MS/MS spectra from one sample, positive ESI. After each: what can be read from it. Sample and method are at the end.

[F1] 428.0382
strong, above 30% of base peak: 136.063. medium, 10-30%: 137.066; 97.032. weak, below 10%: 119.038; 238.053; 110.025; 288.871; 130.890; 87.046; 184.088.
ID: Likely Adenosine 3',5'-diphosphate, Nc1ncnc2c1ncn2C1OC(COP(=O)(O)O)C(OP(=O)(O)O)C1O or a close isomer (C10H15N5O10P2, [M+H]+). (p = 0.87). Observed at 0.7 min.
Peak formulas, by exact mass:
  87.046 = C4H7O2+
  110.025 = C5H4NO2+
  238.053 = C6H14N3O3P2+
Chance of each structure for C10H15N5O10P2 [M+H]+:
  Adenosine 3',5'-diphosphate, Nc1ncnc2c1ncn2C1OC(COP(=O)(O)O)C(OP(=O)(O)O)C1O (0.48)
  Adenosine 5'-diphosphate, Nc1ncnc2c1ncn2C1OC(COP(=O)(O)OP(=O)(O)O)C(O)C1O (0.08)
  adenosine-2'-5'-diphosphate, Nc1ncnc2c1ncn2C1OC(COP(=O)(O)O)C(O)C1OP(=O)(O)O (0.06)
  Nc1ncnc2c1ncn2C1OC(COP(=O)(O)O)C(O)(P(=O)(O)O)C1O (0.04)
  not listed (0.34)

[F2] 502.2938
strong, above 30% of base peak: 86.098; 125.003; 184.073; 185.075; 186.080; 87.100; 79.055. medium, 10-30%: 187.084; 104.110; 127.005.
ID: Tentative composition C25H45NO7P+. (p = 0.78). Observed at 3.4 min.
Peak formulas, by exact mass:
  79.055 = C6H7+
  86.098 = C5H12N+
Chance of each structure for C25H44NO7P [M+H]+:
  CCCC(=O)CC(COC(=O)CC12CC3CC(CC(C3)C1)C2)COP(=O)([O-])OCC[N+](C)(C)C (0.23)
  not listed (0.77)

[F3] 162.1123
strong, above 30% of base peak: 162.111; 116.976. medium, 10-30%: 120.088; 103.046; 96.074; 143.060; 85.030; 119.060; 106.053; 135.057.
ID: Formula: undetermined. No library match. Observed at 5.6 min.

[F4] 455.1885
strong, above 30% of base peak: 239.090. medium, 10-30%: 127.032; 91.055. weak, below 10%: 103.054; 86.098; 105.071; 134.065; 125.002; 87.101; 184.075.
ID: Fragments with one fitting formula: 105.071 C8H9+, 86.098 C5H12N+. Formula: undetermined. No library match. Observed at 2.5 min.

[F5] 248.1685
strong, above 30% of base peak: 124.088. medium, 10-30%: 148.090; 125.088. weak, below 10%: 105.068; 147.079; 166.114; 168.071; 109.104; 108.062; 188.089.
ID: Tentative composition C12H19N6+. What was isolated is the M+1 isotope of that ion. (p = 0.51). Observed at 5.8 min.

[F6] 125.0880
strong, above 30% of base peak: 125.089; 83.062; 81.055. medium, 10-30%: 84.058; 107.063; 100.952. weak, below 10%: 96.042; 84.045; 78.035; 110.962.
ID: Formula: undetermined. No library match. Observed at 5.4 min.

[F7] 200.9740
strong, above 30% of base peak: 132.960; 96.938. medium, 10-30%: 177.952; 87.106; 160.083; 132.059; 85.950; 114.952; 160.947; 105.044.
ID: Formula candidates: C4H6KN2O3S+ (score 0.12, explains 37%). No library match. Observed at 4.5 min.

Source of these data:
Source: Mus musculus
Acquired on: maXis
Study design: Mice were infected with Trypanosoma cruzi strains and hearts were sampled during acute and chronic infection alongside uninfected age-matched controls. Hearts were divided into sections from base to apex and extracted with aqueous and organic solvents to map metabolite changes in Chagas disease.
Health: uninfected control
Material: heart tissue
Project: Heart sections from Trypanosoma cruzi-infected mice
